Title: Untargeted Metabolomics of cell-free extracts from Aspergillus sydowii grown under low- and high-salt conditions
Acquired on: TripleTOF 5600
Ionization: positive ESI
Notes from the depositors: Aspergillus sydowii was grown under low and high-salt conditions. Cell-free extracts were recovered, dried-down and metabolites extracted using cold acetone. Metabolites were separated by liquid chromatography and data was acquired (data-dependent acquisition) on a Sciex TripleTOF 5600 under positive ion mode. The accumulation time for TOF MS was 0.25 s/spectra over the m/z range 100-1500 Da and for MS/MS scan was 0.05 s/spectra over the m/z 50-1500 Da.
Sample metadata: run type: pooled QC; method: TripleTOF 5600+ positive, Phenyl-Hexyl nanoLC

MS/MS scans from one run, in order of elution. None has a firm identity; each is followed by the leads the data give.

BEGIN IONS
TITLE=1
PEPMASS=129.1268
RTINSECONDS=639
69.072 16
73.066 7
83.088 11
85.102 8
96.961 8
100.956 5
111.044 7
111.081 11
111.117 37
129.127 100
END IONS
Best ion formula, uncertain: C8H17O+.

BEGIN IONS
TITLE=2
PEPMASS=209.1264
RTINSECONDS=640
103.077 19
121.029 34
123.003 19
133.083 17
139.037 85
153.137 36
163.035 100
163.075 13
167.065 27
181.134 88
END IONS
Neutral losses: CO to 181.134. Low-mass fragments fit 103.077 C5H11O2+. Formula: undetermined. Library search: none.

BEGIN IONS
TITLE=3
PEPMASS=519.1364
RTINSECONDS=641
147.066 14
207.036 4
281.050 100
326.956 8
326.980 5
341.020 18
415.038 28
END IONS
Likely siloxane background ion. Estimated probability 0.95.

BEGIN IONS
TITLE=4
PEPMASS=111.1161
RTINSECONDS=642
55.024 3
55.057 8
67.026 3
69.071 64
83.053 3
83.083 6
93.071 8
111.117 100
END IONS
Ion formula C8H15+; adduct and structure open. A better scan would help confirm this. Estimated probability 0.98.
Peak assignments: 69.071 C5H9+; 111.117 C8H15+ (precursor)

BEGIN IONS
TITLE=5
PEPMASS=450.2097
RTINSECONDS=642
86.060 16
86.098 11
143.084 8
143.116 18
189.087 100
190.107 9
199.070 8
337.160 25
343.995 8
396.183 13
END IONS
Neutral losses: 3 H2O to 396.183. Low-mass fragments fit 86.098 C5H12N+, 86.060 C4H8NO+. Formula: undetermined. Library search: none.

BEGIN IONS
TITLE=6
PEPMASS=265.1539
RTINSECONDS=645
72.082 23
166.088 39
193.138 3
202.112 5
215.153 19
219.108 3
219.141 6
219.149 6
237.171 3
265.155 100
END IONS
Tentatively Valylphenylalanine, CC(C)C(N)C(=O)NC(Cc1ccccc1)C(=O)O or a related isomer (C14H20N2O3, [M+H]+). Class: Carboxylic acids and derivatives. Estimated probability 0.59.
Candidates for C14H20N2O3 [M+H]+, with the chance of each: Valylphenylalanine, CC(C)C(N)C(=O)NC(Cc1ccccc1)C(=O)O, p=0.59; something else, p=0.41
Peak assignments: 72.082 C4H10N+; 166.088 C9H12NO2+; 219.149 C13H19N2O+; 265.155 C14H21N2O3+ (precursor)

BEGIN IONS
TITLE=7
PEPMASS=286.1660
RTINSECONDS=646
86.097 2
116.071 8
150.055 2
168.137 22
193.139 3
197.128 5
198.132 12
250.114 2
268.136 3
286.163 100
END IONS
Low-mass fragments fit 116.071 C5H10NO2+, 86.097 C5H12N+. Formula: undetermined. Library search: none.

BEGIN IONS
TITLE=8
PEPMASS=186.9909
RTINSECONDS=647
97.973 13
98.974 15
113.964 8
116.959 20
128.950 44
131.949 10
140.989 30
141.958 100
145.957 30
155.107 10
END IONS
Likely inorganic or metal-containing ion. Estimated probability 0.80.
